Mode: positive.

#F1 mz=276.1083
{84.0445, 4} <C4H6NO+>,{96.0444, 5} <C5H6NO+>,{98.0601, 6} <C5H8NO+>,{126.0550, 17} <C6H8NO2+>,{138.0550, 100} <C7H8NO2+>,{144.0656, 21} <C6H10NO3+>,{168.0656, 18} <C8H10NO3+>,{170.1010, 4},{186.0761, 13} <C8H12NO4+ (C3H6O3 lost)>,{240.1425, 7}
Assignment: Likely N-Acetylmuramic Acid, CC(=O)NC1C(O)OC(CO)C(O)C1OC(C)C(=O)O (C11H19NO8, [M+H-H2O]+). Confidence 0.77. Eluted at 31 s.
Ranked candidates: N-Acetylmuramic Acid, CC(=O)NC1C(O)OC(CO)C(O)C1OC(C)C(=O)O as [M+H-H2O]+: 0.77; CC(O)=NC1C2OCC(O2)C(O)C1OC(C)C(=O)O as [M+H]+: 0.13; not listed: 0.10

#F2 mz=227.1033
{84.0446, 52} <C4H6NO+>,{116.0707, 100} <C5H10NO2+>,{181.0972, 31} <C9H13N2O2+ (CH2O2 lost)>,{209.0922, 31} <C10H13N2O3+ (H2O lost)>,{227.1033, 32} <precursor>
Assignment: Tentatively PyroGlu-Pro, O=C1CCC(C(=O)N2CCCC2C(=O)O)N1 or a related isomer (C10H14N2O4, [M+H]+). Confidence 0.53. Eluted at 32 s.
Ranked candidates for C10H14N2O4 [M+H]+: PyroGlu-Pro, O=C1CCC(C(=O)N2CCCC2C(=O)O)N1: 0.53; CC1=NC(C(=O)N2CCCC2C(=O)O)CO1: 0.05; Cyclo(Pro-Glu), O=C(O)CCC1NC(=O)C2CCCN2C1=O: 0.03; not listed: 0.39

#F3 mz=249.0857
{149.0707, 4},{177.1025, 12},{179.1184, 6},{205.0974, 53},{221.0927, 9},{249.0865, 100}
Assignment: Ion formula C10H14N2NaO4+; adduct and structure open. This ion alone may not settle the call. Eluted at 34 s.

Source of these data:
Organism: Bacillus subtilis
Mass spectrometer: Q Exactive
Study: Bacillus-Fungus interaction IV
Repository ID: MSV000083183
